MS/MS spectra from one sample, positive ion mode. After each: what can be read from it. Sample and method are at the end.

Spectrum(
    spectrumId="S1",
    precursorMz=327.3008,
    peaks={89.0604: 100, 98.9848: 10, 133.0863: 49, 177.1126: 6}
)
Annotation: Fragments with one fitting formula: 89.0604 C4H9O2+. Commonly read as 89.0604 (polyethylene glycol unit), though other structures fit. No confident formula. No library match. Retention time: 405 s.

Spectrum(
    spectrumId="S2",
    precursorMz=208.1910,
    peaks={55.9353: 10, 57.0708: (11, "C4H9+"), 59.0500: (100, "C3H7O+"), 73.0656: (33, "C4H9O+"), 89.0604: (11, "C4H9O2+"), 115.1123: (11, "C7H15O+"), 123.9459: 12, 135.9456: 9, 161.9613: 60, 179.9719: 38}
)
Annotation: Ion C10H26NO3+, likely [M+NH4]+ of C10H22O3; structure open. Likely class: Organooxygen compounds. (p = 0.87). Retention time: 394 s.

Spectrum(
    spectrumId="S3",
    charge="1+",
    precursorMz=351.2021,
    peaks={59.0500: (5, "C3H7O+"), 84.0816: 4, 86.0972: 8, 87.0448: (100, "C4H7O2+"), 89.0604: (13, "C4H9O2+"), 113.0603: (10, "C6H9O2+"), 131.0706: (4, "C6H11O3+")}
)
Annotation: Ion C16H31O8+, likely [M+H]+ of C16H30O8; structure open. (p = 0.83). Retention time: 396 s.

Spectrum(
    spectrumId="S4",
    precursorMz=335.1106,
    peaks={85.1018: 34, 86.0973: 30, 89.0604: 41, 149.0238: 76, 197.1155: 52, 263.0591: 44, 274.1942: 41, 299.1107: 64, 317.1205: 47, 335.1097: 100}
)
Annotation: Fragments with one fitting formula: 89.0604 C4H9O2+, 86.0973 C5H12N+, 85.1018 C6H13+. Commonly read as 89.0604 (polyethylene glycol unit), 86.0973 (leucine or isoleucine immonium), though other structures fit. No confident formula. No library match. Retention time: 398 s.

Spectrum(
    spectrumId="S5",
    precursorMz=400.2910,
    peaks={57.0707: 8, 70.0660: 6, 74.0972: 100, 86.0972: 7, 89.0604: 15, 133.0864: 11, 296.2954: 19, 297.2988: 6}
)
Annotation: Fragments with one fitting formula: 133.0864 C6H13O3+, 89.0604 C4H9O2+, 86.0972 C5H12N+, 74.0972 C4H12N+, 70.0660 C4H8N+, 57.0707 C4H9+. Commonly read as 89.0604 (polyethylene glycol unit), though other structures fit. No confident formula. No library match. Retention time: 402 s.

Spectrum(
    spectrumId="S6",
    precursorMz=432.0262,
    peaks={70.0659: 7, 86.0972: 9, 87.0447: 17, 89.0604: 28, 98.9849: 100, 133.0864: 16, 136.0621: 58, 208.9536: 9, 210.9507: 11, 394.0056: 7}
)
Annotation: Fragments with one fitting formula: 133.0864 C6H13O3+, 89.0604 C4H9O2+, 87.0447 C4H7O2+, 86.0972 C5H12N+, 70.0659 C4H8N+. Commonly read as 133.0864 (polyethylene glycol unit), 89.0604 (polyethylene glycol unit), though other structures fit. No confident formula. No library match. Retention time: 404 s.

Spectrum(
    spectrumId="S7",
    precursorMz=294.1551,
    peaks={57.0708: (11, "C4H9+"), 59.0500: (17, "C3H7O+"), 86.0972: (12, "C5H12N+"), 97.0655: (13, "C6H9O+"), 101.0604: (24, "C5H9O2+"), 115.0758: (67, "C6H11O2+"), 123.1173: (14, "C9H15+"), 143.0944: 19, 157.0500: (100, "C7H9O4+"), 252.9744: 22}
)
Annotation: Ion formula probably C12H24NO7+. (p = 0.85). Retention time: 401 s.
Chance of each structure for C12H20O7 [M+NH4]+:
  Triethyl citrate, CCOC(=O)CC(O)(CC(=O)OCC)C(=O)OCC 0.30
  CCCC=CC(=O)OC1OC(CO)C(O)C(O)C1O 0.05
  not listed 0.65

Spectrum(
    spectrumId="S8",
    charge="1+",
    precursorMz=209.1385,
    peaks={57.0708: (8, "C4H9+"), 59.0500: (100, "C3H7O+"), 87.0449: (8, "C4H7O2+"), 89.0604: (42, "C4H9O2+"), 103.0760: (52, "C5H11O2+ (*CCOCCOC)"), 133.0864: (9, "C6H13O3+"), 137.0392: 7, 163.0280: 7, 168.0772: 15, 194.9412: 10}
)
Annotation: Likely COCCOCCOCCOCCO (C9H20O5, [M+H]+). (p = 0.76). Retention time: 408 s.
Chance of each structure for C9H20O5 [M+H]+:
  COCCOCCOCCOCCO 0.76
  not listed 0.24

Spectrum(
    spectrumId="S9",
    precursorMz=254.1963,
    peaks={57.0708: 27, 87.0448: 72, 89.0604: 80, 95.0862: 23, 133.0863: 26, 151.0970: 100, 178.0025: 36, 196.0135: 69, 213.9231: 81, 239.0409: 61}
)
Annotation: Fragments with one fitting formula: 95.0862 C7H11+, 57.0708 C4H9+. No confident formula. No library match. Retention time: 406 s.

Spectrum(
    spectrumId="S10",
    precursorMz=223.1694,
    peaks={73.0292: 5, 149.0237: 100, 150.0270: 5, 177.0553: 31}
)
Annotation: Ion C14H23O2+, likely [M+H]+ of C14H22O2; structure open. Much of the strong signal is not assigned to this ion. Retention time: 394 s.

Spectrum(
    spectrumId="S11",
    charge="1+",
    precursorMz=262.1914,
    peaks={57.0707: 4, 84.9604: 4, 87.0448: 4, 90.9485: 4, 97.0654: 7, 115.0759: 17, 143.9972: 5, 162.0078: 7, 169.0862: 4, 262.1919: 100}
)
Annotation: Fragments with one fitting formula: 97.0654 C6H9O+, 57.0707 C4H9+. No confident formula. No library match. Retention time: 407 s.

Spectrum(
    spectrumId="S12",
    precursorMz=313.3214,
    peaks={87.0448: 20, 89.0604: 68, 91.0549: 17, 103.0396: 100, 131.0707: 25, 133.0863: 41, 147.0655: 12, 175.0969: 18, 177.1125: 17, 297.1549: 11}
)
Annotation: Fragments with one fitting formula: 103.0396 C4H7O3+, 91.0549 C7H7+, 89.0604 C4H9O2+, 87.0448 C4H7O2+. Commonly read as 91.0549 (benzyl or tropylium), 89.0604 (polyethylene glycol unit), though other structures fit. No confident formula. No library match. Retention time: 395 s.

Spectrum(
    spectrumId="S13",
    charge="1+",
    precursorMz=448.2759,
    peaks={70.0660: 4, 86.0971: 5, 87.0448: (100, "C4H7O2+"), 89.0604: (21, "C4H9O2+"), 98.9848: 8, 109.0765: 9, 113.0603: (12, "C6H9O2+"), 131.0706: (10, "C6H11O3+"), 133.0863: (8, "C6H13O3+"), 149.0237: (8, "C8H5O3+")}
)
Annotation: Ion formula probably C18H42NO11+. (p = 0.66). Retention time: 408 s.

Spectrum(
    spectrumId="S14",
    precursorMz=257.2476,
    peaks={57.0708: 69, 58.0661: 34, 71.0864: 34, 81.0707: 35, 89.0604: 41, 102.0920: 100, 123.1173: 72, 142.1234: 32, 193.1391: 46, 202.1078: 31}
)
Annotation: Fragments with one fitting formula: 89.0604 C4H9O2+, 71.0864 C5H11+, 57.0708 C4H9+. Commonly read as 89.0604 (polyethylene glycol unit), though other structures fit. No confident formula. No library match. Retention time: 405 s.

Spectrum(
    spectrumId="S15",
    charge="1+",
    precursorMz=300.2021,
    peaks={87.0448: (5, "C4H7O2+"), 89.0604: (91, "C4H9O2+"), 99.0924: 5, 133.0864: (47, "C6H13O3+"), 177.1125: 7, 240.2327: 100, 268.2642: 5, 283.1761: (6, "C12H27O7+")}
)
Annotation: The ion is C12H30NO7+. (p = 0.99). Retention time: 399 s.

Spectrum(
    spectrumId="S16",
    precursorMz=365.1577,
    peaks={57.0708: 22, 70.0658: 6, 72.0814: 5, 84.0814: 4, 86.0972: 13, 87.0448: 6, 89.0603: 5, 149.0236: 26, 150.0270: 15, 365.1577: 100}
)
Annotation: Fragments with one fitting formula: 89.0603 C4H9O2+, 87.0448 C4H7O2+, 86.0972 C5H12N+, 84.0814 C5H10N+, 72.0814 C4H10N+, 70.0658 C4H8N+, 57.0708 C4H9+. Commonly read as 89.0603 (polyethylene glycol unit), 86.0972 (leucine or isoleucine immonium), 84.0814 (lysine or pipecolate immonium), though other structures fit. No confident formula. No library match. Retention time: 401 s.

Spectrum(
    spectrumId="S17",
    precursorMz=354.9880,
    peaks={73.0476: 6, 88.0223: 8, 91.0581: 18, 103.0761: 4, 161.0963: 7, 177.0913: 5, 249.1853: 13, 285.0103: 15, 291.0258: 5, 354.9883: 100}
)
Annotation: Fragments with one fitting formula: 103.0761 C5H11O2+. No confident formula. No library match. Retention time: 406 s.

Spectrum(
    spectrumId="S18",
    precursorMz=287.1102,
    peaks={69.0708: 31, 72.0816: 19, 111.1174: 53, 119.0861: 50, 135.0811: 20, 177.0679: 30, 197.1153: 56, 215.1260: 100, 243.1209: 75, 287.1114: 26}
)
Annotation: Mass differences fit CO2 to 243.1209. Fragments with one fitting formula: 135.0811 C9H11O+, 119.0861 C9H11+, 72.0816 C4H10N+, 69.0708 C5H9+. No confident formula. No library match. Retention time: 408 s.

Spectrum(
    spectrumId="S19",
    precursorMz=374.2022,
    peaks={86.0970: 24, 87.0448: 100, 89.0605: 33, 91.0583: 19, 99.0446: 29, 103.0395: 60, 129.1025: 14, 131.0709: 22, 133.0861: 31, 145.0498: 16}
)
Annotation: Fragments with one fitting formula: 131.0709 C6H11O3+, 103.0395 C4H7O3+, 99.0446 C5H7O2+, 89.0605 C4H9O2+, 87.0448 C4H7O2+, 86.0970 C5H12N+. Commonly read as 89.0605 (polyethylene glycol unit), 86.0970 (leucine or isoleucine immonium), though other structures fit. Candidate ion formulas, none certain: C14H32NO10+, score 0.41. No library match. Retention time: 394 s.

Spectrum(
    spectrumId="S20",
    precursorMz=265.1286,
    peaks={59.0500: (89, "C3H7O+"), 87.0447: (11, "C4H7O2+"), 95.0861: (10, "C7H11+"), 117.0915: (11, "C6H13O2+"), 131.0343: (100, "C5H7O4+"), 149.0235: (12, "C8H5O3+"), 161.9977: 10, 163.9768: 10, 177.0914: 16, 194.9410: 24}
)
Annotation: Ion formula probably C11H21O7+. (p = 0.81). Retention time: 399 s.
Chance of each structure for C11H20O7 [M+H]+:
  CC(O)COC(C)COC(C)COC(=O)C(=O)O (in silico) 0.10
  not listed 0.90

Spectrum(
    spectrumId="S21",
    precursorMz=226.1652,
    peaks={59.0500: (45, "C3H7O+"), 89.0604: (44, "C4H9O2+"), 100.1127: 100, 103.0760: (82, "C5H11O2+"), 114.9568: 19, 117.9803: 21, 133.0864: (28, "C6H13O3+"), 161.9702: 49, 209.1386: (40, "C9H21O5+"), 209.1652: 42}
)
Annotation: Ion formula probably C9H24NO5+. (p = 0.85). Retention time: 402 s.

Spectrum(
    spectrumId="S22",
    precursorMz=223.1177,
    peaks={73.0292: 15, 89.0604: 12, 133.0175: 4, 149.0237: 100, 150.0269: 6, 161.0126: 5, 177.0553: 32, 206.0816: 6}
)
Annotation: Ion formula probably C9H19O6+. The call may need more than this one scan. Much of the strong signal is not assigned to this ion. Retention time: 406 s.

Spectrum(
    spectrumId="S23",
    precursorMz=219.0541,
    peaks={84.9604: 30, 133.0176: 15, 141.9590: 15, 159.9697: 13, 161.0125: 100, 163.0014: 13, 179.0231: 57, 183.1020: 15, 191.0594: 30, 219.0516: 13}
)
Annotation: Mass differences fit CO to 191.0594. No confident formula. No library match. Retention time: 407 s.

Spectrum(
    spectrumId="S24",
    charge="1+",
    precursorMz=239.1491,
    peaks={57.0707: (13, "C4H9+"), 59.0500: (26, "C3H7O+"), 73.0292: (24, "C3H5O2+"), 84.9605: 10, 89.0604: (100, "C4H9O2+"), 95.0862: (12, "C7H11+"), 105.0341: (49, "C7H5O+"), 133.0863: (25, "C6H13O3+"), 163.0757: 35, 195.1233: (11, "C8H19O5+")}
)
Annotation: [M+H]+ of C10H22O6; best candidate, uncertain: pentaethylene glycol, OCCOCCOCCOCCOCCO. (p = 0.62). Retention time: 402 s.
Chance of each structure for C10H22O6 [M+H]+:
  pentaethylene glycol, OCCOCCOCCOCCOCCO 0.62
  not listed 0.38

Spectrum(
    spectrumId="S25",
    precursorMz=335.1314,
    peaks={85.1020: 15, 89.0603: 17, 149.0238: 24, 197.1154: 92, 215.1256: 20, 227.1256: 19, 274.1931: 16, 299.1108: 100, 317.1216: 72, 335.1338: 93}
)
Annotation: Mass differences fit H2O to 317.1216, 2 H2O to 299.1108. Fragments with one fitting formula: 89.0603 C4H9O2+, 85.1020 C6H13+. Commonly read as 89.0603 (polyethylene glycol unit), though other structures fit. No confident formula. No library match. Retention time: 405 s.

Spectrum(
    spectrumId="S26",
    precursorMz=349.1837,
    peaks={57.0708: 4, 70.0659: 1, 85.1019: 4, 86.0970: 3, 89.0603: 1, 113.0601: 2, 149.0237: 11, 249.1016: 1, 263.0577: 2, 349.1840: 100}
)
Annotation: Fragments with one fitting formula: 113.0601 C6H9O2+, 89.0603 C4H9O2+, 86.0970 C5H12N+, 85.1019 C6H13+, 70.0659 C4H8N+, 57.0708 C4H9+. Commonly read as 86.0970 (leucine or isoleucine immonium), though other structures fit. No confident formula. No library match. Retention time: 400 s.

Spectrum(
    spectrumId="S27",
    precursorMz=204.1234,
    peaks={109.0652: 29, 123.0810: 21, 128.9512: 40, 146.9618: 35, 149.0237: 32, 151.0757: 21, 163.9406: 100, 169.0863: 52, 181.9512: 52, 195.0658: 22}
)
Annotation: Ion formula probably C9H18NO4+. Much of the strong signal is not assigned to this ion. Retention time: 407 s.

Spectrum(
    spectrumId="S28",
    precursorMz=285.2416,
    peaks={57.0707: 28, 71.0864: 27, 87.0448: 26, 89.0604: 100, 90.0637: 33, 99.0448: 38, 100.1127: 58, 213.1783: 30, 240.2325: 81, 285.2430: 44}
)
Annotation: Fragments with one fitting formula: 99.0448 C5H7O2+, 89.0604 C4H9O2+, 87.0448 C4H7O2+, 71.0864 C5H11+, 57.0707 C4H9+. Commonly read as 89.0604 (polyethylene glycol unit), though other structures fit. No confident formula. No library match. Retention time: 398 s.

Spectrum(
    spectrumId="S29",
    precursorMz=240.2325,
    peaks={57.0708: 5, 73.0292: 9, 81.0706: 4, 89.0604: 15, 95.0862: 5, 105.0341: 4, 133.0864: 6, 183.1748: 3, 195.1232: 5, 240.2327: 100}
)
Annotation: Ion formula probably C15H30NO+. The call may need more than this one scan. Retention time: 395 s.

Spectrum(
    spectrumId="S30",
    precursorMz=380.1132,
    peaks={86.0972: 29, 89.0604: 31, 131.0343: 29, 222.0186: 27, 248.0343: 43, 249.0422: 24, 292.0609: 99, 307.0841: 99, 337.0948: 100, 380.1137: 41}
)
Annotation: Fragments with one fitting formula: 89.0604 C4H9O2+, 86.0972 C5H12N+. Commonly read as 89.0604 (polyethylene glycol unit), 86.0972 (leucine or isoleucine immonium), though other structures fit. Candidate ion formulas, none certain: C13H22N3O8S+, score 0.13. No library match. Retention time: 403 s.

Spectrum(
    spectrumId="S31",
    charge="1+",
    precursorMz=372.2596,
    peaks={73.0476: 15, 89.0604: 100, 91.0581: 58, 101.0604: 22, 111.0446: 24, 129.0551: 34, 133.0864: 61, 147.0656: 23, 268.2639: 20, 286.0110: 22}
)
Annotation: Fragments with one fitting formula: 133.0864 C6H13O3+, 129.0551 C6H9O3+, 111.0446 C6H7O2+, 101.0604 C5H9O2+, 89.0604 C4H9O2+. Commonly read as 133.0864 (polyethylene glycol unit), 89.0604 (polyethylene glycol unit), though other structures fit. No confident formula. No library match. Retention time: 399 s.

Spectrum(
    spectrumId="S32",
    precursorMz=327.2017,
    peaks={89.0604: (100, "C4H9O2+ (*CCOCCO)"), 98.9848: 68, 99.0923: 9, 100.0764: 5, 103.0397: (5, "C4H7O3+"), 133.0863: (51, "C6H13O3+ (*CCOCCOCCO)"), 174.9925: 10, 177.1125: (9, "C8H17O4+ (*CCOCCOCCOCCO)"), 268.2640: 4, 283.1760: (5, "C12H27O7+")}
)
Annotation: Likely heptaethylene glycol, OCCOCCOCCOCCOCCOCCOCCO (C14H30O8, [M+H]+). Likely class: Organooxygen compounds. A better scan would help confirm this. (p = 0.89). Retention time: 396 s.
Chance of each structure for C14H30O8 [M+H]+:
  heptaethylene glycol, OCCOCCOCCOCCOCCOCCOCCO 0.89
  not listed 0.11

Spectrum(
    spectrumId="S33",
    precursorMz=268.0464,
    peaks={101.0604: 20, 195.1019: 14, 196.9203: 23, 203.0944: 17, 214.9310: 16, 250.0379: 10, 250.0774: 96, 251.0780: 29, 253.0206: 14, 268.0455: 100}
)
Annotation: No confident formula. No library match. Retention time: 404 s.

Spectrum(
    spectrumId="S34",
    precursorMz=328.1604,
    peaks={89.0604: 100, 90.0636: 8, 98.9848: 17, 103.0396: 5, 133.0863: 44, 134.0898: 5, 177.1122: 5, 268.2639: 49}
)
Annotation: Fragments with one fitting formula: 103.0396 C4H7O3+, 89.0604 C4H9O2+. Commonly read as 89.0604 (polyethylene glycol unit), though other structures fit. No confident formula. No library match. Retention time: 405 s.

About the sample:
Source given for the study: environmental samples
Sample: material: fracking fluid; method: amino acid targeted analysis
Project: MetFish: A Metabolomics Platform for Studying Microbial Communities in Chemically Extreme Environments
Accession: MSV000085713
